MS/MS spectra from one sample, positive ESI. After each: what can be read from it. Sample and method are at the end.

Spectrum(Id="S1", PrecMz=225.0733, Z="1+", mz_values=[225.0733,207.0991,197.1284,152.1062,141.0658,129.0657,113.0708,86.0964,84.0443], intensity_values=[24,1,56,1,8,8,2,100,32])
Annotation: Small ions: 129.0657 C5H9N2O2+, 84.0443 C4H6NO+. Retention 533 s.

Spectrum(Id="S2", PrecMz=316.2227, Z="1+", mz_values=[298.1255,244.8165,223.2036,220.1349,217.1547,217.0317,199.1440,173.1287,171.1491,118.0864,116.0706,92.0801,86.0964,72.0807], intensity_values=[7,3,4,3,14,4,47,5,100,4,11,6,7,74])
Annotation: [M+H]+ of C15H29N3O4; probably CC(C)C(N)C(=O)NC(C(=O)NC(C(=O)O)C(C)C)C(C)C or a near isomer. Likely class: Polypeptides. Confidence 0.70. Retention 513 s.
Assigned peaks: 72.0807: C4H10N+ | 86.0964: C5H12N+ | 116.0706: C5H10NO2+ | 171.1491: C9H19N2O+ | 173.1287: C8H17N2O2+ | 199.1440: C10H19N2O2+ | 217.1547: C10H21N2O3+ (C5H9NO lost)
Structure candidates for C15H29N3O4 [M+H]+, most likely first: CC(C)C(N)C(=O)NC(C(=O)NC(C(=O)O)C(C)C)C(C)C: 0.70 | not listed: 0.30

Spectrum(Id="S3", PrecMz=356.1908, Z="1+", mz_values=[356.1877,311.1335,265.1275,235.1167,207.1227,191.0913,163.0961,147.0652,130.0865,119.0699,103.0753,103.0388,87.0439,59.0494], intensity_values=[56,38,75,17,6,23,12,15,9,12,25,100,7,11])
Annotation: Neutral losses: C2H7N to 311.1335, C3H9NO2 to 265.1275. Formula candidates: C14H30NO9+ (87% of fragment height). Under C14H30NO9+: assigned ions: 311.1335 C12H23O9+, 265.1275 C11H21O7+, 235.1167 C10H19O6+, 207.1227 C9H19O5+, 191.0913 C8H15O5+, 163.0961 C7H15O4+, 147.0652 C6H11O4+, 119.0699 C5H11O3+, 103.0753 C5H11O2+, 103.0388 C4H7O3+, 87.0439 C4H7O2+, 59.0494 C3H7O+. Retention 514 s.

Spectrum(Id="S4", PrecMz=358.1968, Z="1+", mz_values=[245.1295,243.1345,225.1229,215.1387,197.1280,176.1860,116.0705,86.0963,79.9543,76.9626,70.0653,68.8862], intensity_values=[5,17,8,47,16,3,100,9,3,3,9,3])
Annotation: [M+H]+ of C16H27N3O6; a weak lead is Glu-Ile-Pro, CCC(C)C(NC(=O)C(N)CCC(=O)O)C(=O)N1CCCC1C(=O)O or something close to it. Likely class: Carboxylic acids and derivatives. Confidence 0.50. Retention 512 s.
Assigned peaks: 70.0653: C4H8N+ | 86.0963: C5H12N+ | 116.0705: C5H10NO2+ | 197.1280: C10H17N2O2+ | 215.1387: C10H19N2O3+ | 225.1229: C11H17N2O3+ | 243.1345: C11H19N2O4+
Structure candidates for C16H27N3O6 [M+H]+, most likely first: Glu-Ile-Pro, CCC(C)C(NC(=O)C(N)CCC(=O)O)C(=O)N1CCCC1C(=O)O: 0.24 | Glu-Leu-Pro, CC(C)CC(NC(=O)C(N)CCC(=O)O)C(=O)N1CCCC1C(=O)O: 0.11 | not listed: 0.65

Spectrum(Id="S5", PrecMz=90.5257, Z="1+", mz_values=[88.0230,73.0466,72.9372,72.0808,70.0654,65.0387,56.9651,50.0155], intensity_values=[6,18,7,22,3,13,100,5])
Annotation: No annotation. Retention 523 s.

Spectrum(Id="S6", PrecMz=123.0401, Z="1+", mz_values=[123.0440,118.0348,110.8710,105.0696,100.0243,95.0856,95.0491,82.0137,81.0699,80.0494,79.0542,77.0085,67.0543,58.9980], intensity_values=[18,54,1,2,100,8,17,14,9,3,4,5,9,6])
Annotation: Probably not a sample metabolite as such: magnesium adduct ion, MgC4H7N2O+. Confidence 0.92. Retention 524 s.

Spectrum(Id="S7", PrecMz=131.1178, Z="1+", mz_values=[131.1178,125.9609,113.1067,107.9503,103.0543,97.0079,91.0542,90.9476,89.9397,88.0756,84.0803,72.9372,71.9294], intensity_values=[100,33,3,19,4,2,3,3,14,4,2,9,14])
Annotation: The ion is C6H15N2O+. Retention 513 s.

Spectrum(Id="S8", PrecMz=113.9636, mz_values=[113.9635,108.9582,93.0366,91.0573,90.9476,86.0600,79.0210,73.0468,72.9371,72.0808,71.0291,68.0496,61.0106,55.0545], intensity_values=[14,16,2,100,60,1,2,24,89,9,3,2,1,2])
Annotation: Probably not a sample metabolite as such: iron adduct ion, FeC2H4NO+. Confidence 0.97. Retention 531 s.

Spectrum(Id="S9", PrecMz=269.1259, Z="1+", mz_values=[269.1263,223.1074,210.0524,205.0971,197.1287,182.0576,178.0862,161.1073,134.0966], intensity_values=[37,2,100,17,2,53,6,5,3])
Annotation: [M+Na]+ of C14H18N2O2; a weak lead is Hypaphorine, C[N+](C)(C)C(Cc1c[nH]c2ccccc12)C(=O)O or something close to it. Confidence 0.59. Retention 516 s.
Assigned peaks: 161.1073: C10H13N2+ | 178.0862: C10H12NO2+ (C4H6NNa lost) | 182.0576: C10H9NNaO+ (C4H9NO lost) | 205.0971: C11H13N2O2+ (C3H5Na lost) | 210.0524: C11H9NNaO2+ (C3H9N lost) | 269.1263: precursor
Structure candidates, most likely first: 3-(1H-indol-3-yl)-2-(propylamino)propanoic acid, CCCNC(Cc1c[nH]c2ccccc12)C(=O)O as [M+Na]+: 0.13 | Hypaphorine, C[N+](C)(C)C(Cc1c[nH]c2ccccc12)C(=O)O as [M+Na]+: 0.13 | not listed: 0.74

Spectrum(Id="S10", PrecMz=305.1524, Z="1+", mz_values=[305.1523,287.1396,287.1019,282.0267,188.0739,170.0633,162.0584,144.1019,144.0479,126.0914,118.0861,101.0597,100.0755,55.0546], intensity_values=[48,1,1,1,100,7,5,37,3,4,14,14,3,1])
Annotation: Ion C13H25N2O4S+, likely [M+H]+ of C13H24N2O4S; structure open. This scan alone may not settle the call. Confidence 0.74. Retention 525 s.
Assigned peaks: 101.0597: C5H9O2+ | 118.0861: C5H12NO2+ | 144.1019: C7H14NO2+ | 162.0584: C6H12NO2S+ | 170.0633: C8H12NOS+ | 188.0739: C8H14NO2S+ | 305.1523: precursor

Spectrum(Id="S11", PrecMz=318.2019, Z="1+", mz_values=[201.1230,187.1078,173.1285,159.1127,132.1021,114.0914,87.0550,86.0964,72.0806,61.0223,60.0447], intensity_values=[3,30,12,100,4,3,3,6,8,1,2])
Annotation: Ion C14H28N3O5+, likely [M+H]+ of C14H27N3O5; structure open. Confidence 0.99. Retention 529 s.
Assigned peaks: 72.0806: C4H10N+ | 86.0964: C5H12N+ | 132.1021: C6H14NO2+ | 159.1127: C7H15N2O2+ | 173.1285: C8H17N2O2+ | 187.1078: C8H15N2O3+
Structure candidates for C14H27N3O5 [M+H]+, most likely first: Ser-Val-Leu, CC(C)CC(NC(=O)C(NC(=O)C(N)CO)C(C)C)C(=O)O: 0.25 | Ser-Val-Ile, CCC(C)C(NC(=O)C(NC(=O)C(N)CO)C(C)C)C(=O)O: 0.12 | not listed: 0.63

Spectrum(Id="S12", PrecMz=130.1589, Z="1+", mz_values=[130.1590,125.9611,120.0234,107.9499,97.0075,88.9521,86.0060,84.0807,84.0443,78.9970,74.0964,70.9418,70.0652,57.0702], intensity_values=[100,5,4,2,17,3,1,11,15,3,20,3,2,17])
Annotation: Tentative composition C8H20N+. Retention 528 s.

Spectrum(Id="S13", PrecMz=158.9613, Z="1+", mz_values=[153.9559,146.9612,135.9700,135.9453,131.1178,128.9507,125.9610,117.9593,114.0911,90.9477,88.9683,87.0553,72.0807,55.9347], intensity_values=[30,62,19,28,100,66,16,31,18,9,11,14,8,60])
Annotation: Reads as inorganic or metal-containing ion. Confidence 0.80. Retention 529 s.

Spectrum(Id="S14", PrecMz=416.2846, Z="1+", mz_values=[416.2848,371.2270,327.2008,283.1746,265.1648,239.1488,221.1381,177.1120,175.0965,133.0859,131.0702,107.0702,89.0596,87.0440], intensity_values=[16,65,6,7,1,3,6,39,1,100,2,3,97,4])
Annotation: Ion C18H42NO9+, likely [M+NH4]+ of C18H38O9; structure open. Confidence 0.84. Retention 536 s.
Assigned peaks: 89.0596: C4H9O2+ | 133.0859: C6H13O3+ | 177.1120: C8H17O4+ | 221.1381: C10H21O5+ | 283.1746: C12H27O7+ | 327.2008: C14H31O8+ (C4H11NO lost) | 371.2270: C16H35O9+ (C2H7N lost) | 416.2848: precursor
Structure candidates for C18H38O9 [M+NH4]+, most likely first: 3,6,9,12,15,18,21,24-octaoxahexacosan-1-ol, CCOCCOCCOCCOCCOCCOCCOCCOCCO: 0.41 | not listed: 0.59

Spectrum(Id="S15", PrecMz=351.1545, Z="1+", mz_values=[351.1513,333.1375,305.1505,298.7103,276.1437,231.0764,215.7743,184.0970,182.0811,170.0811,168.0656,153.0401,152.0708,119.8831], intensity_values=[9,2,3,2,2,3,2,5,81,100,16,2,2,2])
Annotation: Tentative composition C17H23N2O6+. This scan alone may not settle the call. Confidence 0.76. Retention 535 s.
Assigned peaks: 168.0656: C8H10NO3+ | 170.0811: C8H12NO3+ | 182.0811: C9H12NO3+ | 184.0970: C9H14NO3+ | 351.1513: precursor

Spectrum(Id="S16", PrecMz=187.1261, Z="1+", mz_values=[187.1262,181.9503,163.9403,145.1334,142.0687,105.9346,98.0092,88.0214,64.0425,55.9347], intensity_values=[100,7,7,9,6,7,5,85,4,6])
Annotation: [M+H]+ of C9H18N2S; best candidate, uncertain: 3-cyclohexyl-1,1-dimethylthiourea, CN(C)C(=S)NC1CCCCC1. This scan alone may not settle the call. Confidence 0.53. Retention 515 s.
Assigned peaks: 88.0214: C3H6NS+ (C6H13N lost) | 142.0687: C7H12NS+ (C2H7N lost) | 187.1262: precursor
Structure candidates for C9H18N2S [M+H]+, most likely first: 3-cyclohexyl-1,1-dimethylthiourea, CN(C)C(=S)NC1CCCCC1: 0.53 | not listed: 0.47

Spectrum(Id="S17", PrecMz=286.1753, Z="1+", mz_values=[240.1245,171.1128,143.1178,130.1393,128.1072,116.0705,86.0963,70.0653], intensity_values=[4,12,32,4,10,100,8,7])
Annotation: Small ions: 171.1128 C8H15N2O2+, 143.1178 C7H15N2O+, 128.1072 C7H14NO+, 116.0705 C5H10NO2+, 86.0963 C5H12N+, 70.0653 C4H8N+. Formula candidates: C13H24N3O4+ (88% of fragment height). Retention 515 s.

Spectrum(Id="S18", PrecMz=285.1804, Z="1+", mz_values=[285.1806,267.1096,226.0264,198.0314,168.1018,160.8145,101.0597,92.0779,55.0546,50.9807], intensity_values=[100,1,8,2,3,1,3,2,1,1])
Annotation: Tentative composition C14H25N2O4+. This scan alone may not settle the call. Retention 517 s.

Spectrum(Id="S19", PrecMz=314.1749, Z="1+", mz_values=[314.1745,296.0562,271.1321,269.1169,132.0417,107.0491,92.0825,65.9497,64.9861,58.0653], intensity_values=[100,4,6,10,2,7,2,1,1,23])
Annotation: [M]+ of C19H24NO3; a weak lead is Lotusine, COc1cc2c(cc1O)CC[N+](C)(C)C2Cc1ccc(O)cc1 or something close to it. Confidence 0.59. Retention 519 s.
Assigned peaks: 58.0653: C3H8N+ | 107.0491: C7H7O+ | 269.1169: C17H17O3+ (C2H7N lost) | 271.1321: C17H19O3+ (C2H5N lost) | 314.1745: precursor
Structure candidates for C19H24NO3 [M]+, most likely first: Oblongine, COc1ccc2c(c1O)C(Cc1ccc(O)cc1)[N+](C)(C)CC2: 0.19 | Lotusine, COc1cc2c(cc1O)CC[N+](C)(C)C2Cc1ccc(O)cc1: 0.14 | not listed: 0.67

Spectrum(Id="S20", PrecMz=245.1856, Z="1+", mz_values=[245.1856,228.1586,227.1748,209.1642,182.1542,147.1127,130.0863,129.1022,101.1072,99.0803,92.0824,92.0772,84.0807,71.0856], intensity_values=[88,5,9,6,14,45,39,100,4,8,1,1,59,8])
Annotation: [M+H]+ of C12H24N2O3; best candidate, uncertain: 6-amino-2-(hexanoylamino)hexanoic acid, CCCCCC(=O)NC(CCCCN)C(=O)O. Likely class: Carboxylic acids and derivatives. Confidence 0.63. Retention 528 s.
Assigned peaks: 71.0856: C5H11+ | 84.0807: C5H10N+ | 99.0803: C6H11O+ | 129.1022: C6H13N2O+ | 130.0863: C6H12NO2+ | 147.1127: C6H15N2O2+ (C6H10O lost) | 182.1542: C11H20NO+ (CH5NO2 lost) | 209.1642: C12H21N2O+ (2 H2O lost) | 227.1748: C12H23N2O2+ (H2O lost) | 228.1586: C12H22NO3+ (NH3 lost) | 245.1856: precursor
Structure candidates for C12H24N2O3 [M+H]+, most likely first: 6-amino-2-(hexanoylamino)hexanoic acid, CCCCCC(=O)NC(CCCCN)C(=O)O: 0.63 | 2-amino-6-(hexanoylamino)hexanoic acid, CCCCCC(=O)NCCCCC(N)C(=O)O: 0.05 | not listed: 0.32

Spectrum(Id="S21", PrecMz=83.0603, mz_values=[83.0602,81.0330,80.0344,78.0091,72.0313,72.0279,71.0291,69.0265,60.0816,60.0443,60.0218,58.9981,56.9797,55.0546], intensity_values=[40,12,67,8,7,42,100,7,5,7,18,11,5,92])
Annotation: Ion C4H7N2+, likely [M+H]+ of C4H6N2; structure open. Some main peaks are unassigned, so the spectrum may be mixed. Retention 538 s.

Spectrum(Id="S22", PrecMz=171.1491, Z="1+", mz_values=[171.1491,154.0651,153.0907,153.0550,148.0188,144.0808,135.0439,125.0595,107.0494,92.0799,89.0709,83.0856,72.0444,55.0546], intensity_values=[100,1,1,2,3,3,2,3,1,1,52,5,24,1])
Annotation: Ion C9H19N2O+, likely [M+H]+ of C9H18N2O; structure open. Confidence 0.88. Retention 532 s.
Assigned peaks: 72.0444: C3H6NO+ (C6H13N lost) | 83.0856: C6H11+ (C3H8N2O lost) | 89.0709: C3H9N2O+ (C6H10 lost) | 171.1491: precursor
Structure candidates for C9H18N2O [M+H]+, most likely first: 3-Cyclohexyl-1,1-dimethylurea, CN(C)C(=O)NC1CCCCC1: 0.27 | not listed: 0.73

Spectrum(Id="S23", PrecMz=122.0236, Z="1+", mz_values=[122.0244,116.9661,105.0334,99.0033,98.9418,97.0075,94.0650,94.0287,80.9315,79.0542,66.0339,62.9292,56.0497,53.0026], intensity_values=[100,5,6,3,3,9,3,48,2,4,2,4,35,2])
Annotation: The ion is C6H4NO2+. Retention 514 s.

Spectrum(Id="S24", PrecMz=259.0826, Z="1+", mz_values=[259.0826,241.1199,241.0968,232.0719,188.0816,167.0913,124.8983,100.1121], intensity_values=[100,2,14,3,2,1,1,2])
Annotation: Tentative composition C11H16NO4S+. The selected precursor is its M+1 isotope peak. Retention 532 s.

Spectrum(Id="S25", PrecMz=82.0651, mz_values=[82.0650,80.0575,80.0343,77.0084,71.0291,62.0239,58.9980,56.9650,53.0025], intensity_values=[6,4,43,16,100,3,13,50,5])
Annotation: The ion is C5H8N+. Another ion of the same compound would help confirm this. Some main peaks are unassigned, so the spectrum may be mixed. Retention 531 s.

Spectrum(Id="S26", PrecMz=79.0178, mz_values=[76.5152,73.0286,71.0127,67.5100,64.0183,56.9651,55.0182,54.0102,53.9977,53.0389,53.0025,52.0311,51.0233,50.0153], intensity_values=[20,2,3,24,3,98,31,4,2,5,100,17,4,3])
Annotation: The ion is C5H3O+. May be an in-source fragment. Retention 524 s.

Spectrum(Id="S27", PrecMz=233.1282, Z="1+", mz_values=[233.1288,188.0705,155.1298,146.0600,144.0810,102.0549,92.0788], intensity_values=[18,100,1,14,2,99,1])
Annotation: [M+H]+ of C13H16N2O2, probably 2-(dimethylamino)-3-(1H-indol-3-yl)propanoic acid, CN(C)C(Cc1c[nH]c2ccccc12)C(=O)O. Likely class: Indoles and derivatives. Confidence 0.78. Retention 515 s.
Assigned peaks: 102.0549: C4H8NO2+ | 146.0600: C9H8NO+ (C4H9NO lost) | 188.0705: C11H10NO2+ (C2H7N lost) | 233.1288: precursor
Structure candidates for C13H16N2O2 [M+H]+, most likely first: 2-(dimethylamino)-3-(1H-indol-3-yl)propanoic acid, CN(C)C(Cc1c[nH]c2ccccc12)C(=O)O: 0.78 | not listed: 0.22

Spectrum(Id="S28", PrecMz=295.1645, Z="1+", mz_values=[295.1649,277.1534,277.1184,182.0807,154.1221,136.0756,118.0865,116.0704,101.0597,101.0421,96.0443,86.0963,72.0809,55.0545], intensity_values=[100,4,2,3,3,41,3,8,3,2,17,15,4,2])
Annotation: [M+H]+ of C15H22N2O4; probably H-Tyr-Leu-OH, CC(C)CC(NC(=O)C(N)Cc1ccc(O)cc1)C(=O)O or a near isomer. Likely class: Carboxylic acids and derivatives. Confidence 0.86. Retention 522 s.
Assigned peaks: 55.0545: C4H7+ | 72.0809: C4H10N+ | 86.0963: C5H12N+ | 96.0443: C5H6NO+ | 101.0597: C5H9O2+ | 116.0704: C5H10NO2+ | 118.0865: C5H12NO2+ | 136.0756: C8H10NO+ | 154.1221: C9H16NO+ | 182.0807: C9H12NO3+ | 295.1649: precursor
Structure candidates for C15H22N2O4 [M+H]+, most likely first: H-Tyr-Ile-OH, CCC(C)C(NC(=O)C(N)Cc1ccc(O)cc1)C(=O)O: 0.11 | H-Tyr-Leu-OH, CC(C)CC(NC(=O)C(N)Cc1ccc(O)cc1)C(=O)O: 0.10 | not listed: 0.79

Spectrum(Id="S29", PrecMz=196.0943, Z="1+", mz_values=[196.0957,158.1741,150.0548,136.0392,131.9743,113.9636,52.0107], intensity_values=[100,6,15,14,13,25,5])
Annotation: Tentative composition C8H15NNaO3+. Another ion of the same compound would help confirm this. Retention 517 s.

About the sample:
Sample origin: Homo sapiens
Treatment: vegan diet
Method: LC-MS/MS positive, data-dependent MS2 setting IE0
Extract: lyophilized
Material: stool
Study: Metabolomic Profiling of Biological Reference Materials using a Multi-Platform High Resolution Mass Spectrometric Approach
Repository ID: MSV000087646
